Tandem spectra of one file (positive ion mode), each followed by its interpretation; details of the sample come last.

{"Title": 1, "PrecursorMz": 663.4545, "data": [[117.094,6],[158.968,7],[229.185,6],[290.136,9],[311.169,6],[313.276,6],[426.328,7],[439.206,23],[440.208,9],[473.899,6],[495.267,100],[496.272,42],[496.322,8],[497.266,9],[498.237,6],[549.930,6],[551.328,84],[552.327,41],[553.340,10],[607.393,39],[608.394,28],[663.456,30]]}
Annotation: Likely Tris(2,4-di-tert-butylphenyl)phosphate, CC(C)(C)c1ccc(OP(=O)(Oc2ccc(C(C)(C)C)cc2C(C)(C)C)Oc2ccc(C(C)(C)C)cc2C(C)(C)C)c(C(C)(C)C)c1 (C42H63O4P, [M+H]+). Likely class: Organic phosphoric acids and derivatives. (p = 0.80). Observed at 10.5 min.
Candidates for C42H63O4P [M+H]+, with the chance of each: Tris(2,4-di-tert-butylphenyl)phosphate, CC(C)(C)c1ccc(OP(=O)(Oc2ccc(C(C)(C)C)cc2C(C)(C)C)Oc2ccc(C(C)(C)C)cc2C(C)(C)C)c(C(C)(C)C)c1 0.80; other 0.20
Fragment ions: 663.456 C42H64O4P+ precursor; 607.393 C38H56O4P+ (loss of C4H8); 551.328 C34H48O4P+ (loss of C8H16); 495.267 C30H40O4P+ (loss of C12H24); 439.206 C26H32O4P+

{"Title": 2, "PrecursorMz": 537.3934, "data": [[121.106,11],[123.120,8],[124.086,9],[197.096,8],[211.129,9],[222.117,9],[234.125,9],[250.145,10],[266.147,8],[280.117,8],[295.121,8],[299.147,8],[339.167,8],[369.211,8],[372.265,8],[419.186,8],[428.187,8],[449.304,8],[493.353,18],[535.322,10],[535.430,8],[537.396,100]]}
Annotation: Best ion formula, uncertain: C35H53O4+. Observed at 9.5 min.

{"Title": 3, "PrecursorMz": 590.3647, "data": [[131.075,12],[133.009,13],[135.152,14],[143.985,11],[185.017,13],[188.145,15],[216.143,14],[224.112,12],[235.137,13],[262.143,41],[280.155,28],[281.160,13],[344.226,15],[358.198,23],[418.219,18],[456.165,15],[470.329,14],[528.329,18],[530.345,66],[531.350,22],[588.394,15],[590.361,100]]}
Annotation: Losses from the precursor: C2H4O2 to 530.345. Formula: undetermined. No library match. Observed at 8.8 min.

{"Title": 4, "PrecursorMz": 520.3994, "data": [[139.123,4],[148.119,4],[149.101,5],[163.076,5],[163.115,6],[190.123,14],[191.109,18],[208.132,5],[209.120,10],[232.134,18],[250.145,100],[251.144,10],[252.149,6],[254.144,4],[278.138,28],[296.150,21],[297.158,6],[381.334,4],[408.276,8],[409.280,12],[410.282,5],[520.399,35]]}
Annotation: Candidate ion formulas, none certain: C31H54NO5+ (72% of fragment height). Under C31H54NO5+: fragment formulas: 408.276 C23H38NO5+, 381.334 C24H45O3+, 296.150 C15H22NO5+, 278.138 C15H20NO4+, 251.144 C18H19O+, 250.145 C14H20NO3+, 232.134 C14H18NO2+, 190.123 C12H16NO+, 163.076 C10H11O2+. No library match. Observed at 10.3 min.

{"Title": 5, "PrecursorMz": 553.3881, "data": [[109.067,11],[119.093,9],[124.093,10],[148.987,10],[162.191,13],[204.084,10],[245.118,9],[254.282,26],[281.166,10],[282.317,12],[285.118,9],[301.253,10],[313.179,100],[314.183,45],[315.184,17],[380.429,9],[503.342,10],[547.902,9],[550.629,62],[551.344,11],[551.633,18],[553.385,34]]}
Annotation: Best ion formula, uncertain: C33H54NaO5+. This scan alone may not settle the call. Observed at 11.1 min.

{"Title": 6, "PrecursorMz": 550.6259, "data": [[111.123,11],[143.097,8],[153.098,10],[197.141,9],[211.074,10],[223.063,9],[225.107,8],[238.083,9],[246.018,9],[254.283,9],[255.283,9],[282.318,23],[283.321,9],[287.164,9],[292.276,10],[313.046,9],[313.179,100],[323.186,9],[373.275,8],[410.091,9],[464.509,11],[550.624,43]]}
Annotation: Best ion formula, uncertain: C38H80N+. This scan alone may not settle the call. Some main peaks are unassigned, so the spectrum may be mixed. Observed at 11.1 min.

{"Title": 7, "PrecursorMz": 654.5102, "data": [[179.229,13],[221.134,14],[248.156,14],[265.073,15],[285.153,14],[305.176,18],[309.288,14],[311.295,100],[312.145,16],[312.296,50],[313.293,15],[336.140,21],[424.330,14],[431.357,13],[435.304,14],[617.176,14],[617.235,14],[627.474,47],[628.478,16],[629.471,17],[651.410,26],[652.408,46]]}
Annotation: Best ion formula, uncertain: C34H72NO10+. This scan alone may not settle the call. Observed at 9.7 min.

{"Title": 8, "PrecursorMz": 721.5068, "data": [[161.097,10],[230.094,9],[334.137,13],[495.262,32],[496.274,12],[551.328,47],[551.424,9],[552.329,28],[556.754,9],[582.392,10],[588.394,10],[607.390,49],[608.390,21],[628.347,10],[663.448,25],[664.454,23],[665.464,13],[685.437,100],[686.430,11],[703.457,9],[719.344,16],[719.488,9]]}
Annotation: Best ion formula, uncertain: C44H70N2O4P+. This ion alone may not settle the call. Observed at 10.5 min.

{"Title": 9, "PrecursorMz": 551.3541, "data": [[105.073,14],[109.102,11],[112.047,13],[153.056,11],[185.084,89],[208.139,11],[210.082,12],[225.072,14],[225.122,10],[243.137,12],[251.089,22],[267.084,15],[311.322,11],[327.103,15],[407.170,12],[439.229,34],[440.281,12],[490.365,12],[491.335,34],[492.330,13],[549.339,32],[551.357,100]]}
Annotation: Losses from the precursor: C2H4O2 to 491.335. Small ions: 109.102 C8H13+. Formula: undetermined. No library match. Observed at 9.5 min.

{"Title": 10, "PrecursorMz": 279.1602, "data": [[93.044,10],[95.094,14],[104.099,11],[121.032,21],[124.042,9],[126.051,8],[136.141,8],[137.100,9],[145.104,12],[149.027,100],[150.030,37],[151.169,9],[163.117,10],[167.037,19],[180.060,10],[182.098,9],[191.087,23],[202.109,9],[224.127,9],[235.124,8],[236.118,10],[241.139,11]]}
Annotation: Best ion formula, uncertain: C16H23O4+. Some main peaks are unassigned, so the spectrum may be mixed. Observed at 9.9 min.

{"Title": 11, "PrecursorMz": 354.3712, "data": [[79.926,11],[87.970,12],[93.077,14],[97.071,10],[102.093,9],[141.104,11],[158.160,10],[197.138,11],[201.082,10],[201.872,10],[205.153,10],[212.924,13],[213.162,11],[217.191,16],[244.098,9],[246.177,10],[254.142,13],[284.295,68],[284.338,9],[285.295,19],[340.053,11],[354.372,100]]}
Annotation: Ion formula C23H48NO+; adduct and structure open. This scan alone may not settle the call. Some main peaks are unassigned, so the spectrum may be mixed. Observed at 10.4 min.

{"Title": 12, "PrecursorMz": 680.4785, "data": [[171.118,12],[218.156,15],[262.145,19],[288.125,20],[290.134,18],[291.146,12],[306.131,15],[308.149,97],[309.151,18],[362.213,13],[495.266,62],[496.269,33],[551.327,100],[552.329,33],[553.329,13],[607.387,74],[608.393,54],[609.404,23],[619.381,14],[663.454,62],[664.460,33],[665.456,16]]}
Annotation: Best ion formula, uncertain: C42H67NO4P+. This scan alone may not settle the call. Observed at 10.4 min.

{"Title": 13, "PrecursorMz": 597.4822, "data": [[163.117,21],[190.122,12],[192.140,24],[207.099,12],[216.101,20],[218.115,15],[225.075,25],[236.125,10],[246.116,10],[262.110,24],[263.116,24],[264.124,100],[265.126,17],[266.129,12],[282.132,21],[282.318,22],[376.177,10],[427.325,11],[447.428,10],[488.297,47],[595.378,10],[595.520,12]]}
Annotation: Formula: undetermined. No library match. Observed at 10.5 min.

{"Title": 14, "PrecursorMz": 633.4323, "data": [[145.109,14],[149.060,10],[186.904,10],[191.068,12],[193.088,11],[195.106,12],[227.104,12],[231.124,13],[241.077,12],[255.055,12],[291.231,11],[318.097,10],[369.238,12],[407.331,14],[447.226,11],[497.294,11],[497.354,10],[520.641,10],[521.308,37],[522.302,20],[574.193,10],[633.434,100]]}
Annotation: Formula: undetermined. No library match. Observed at 11.0 min.

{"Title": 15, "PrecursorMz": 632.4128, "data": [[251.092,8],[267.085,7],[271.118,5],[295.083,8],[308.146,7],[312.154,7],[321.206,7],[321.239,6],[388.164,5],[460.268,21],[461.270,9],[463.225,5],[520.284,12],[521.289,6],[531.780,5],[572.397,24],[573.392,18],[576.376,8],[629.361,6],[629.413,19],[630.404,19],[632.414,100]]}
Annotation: Best ion formula, uncertain: C34H59NNaO8+. Observed at 9.1 min.

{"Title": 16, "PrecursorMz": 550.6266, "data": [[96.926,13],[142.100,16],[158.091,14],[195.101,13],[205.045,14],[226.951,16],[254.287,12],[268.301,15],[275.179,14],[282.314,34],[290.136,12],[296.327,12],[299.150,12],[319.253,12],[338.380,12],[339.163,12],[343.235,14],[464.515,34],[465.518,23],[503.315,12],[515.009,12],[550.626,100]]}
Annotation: Best ion formula, uncertain: C38H80N+. Some main peaks are unassigned, so the spectrum may be mixed. Observed at 12.4 min.

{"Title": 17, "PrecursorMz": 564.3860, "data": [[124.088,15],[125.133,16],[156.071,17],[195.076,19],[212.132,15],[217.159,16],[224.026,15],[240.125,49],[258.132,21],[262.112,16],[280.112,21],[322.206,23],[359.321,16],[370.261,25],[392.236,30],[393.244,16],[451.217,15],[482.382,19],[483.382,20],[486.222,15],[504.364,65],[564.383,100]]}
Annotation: Losses from the precursor: C2H4O2 to 504.364. Small ions: 125.133 C9H17+. Formula: undetermined. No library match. Observed at 9.5 min.

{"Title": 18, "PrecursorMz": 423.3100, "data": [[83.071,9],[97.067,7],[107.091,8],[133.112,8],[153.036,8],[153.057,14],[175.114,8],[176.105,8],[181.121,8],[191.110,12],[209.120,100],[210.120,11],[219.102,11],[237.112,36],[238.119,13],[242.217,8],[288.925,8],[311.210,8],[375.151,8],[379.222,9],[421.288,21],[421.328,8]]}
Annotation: Best ion formula, uncertain: C25H43O5+. Some main peaks are unassigned, so the spectrum may be mixed. Observed at 9.1 min.

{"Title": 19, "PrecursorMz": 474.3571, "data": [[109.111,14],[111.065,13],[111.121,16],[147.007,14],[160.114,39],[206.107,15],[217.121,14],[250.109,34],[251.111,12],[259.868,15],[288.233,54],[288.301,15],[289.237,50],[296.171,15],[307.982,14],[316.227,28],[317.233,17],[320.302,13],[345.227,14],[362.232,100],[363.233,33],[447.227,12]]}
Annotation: Ion formula C29H48NO4+; adduct and structure open. Observed at 10.5 min.

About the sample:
Sample origin: Mus musculus
MS platform: maXis
Preparation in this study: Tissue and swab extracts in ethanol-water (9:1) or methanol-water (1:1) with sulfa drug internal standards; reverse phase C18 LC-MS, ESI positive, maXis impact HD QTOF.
Genotype: germ free
Extract: ethanol-water (9:1)
Sex: female
Health: healthy
Method: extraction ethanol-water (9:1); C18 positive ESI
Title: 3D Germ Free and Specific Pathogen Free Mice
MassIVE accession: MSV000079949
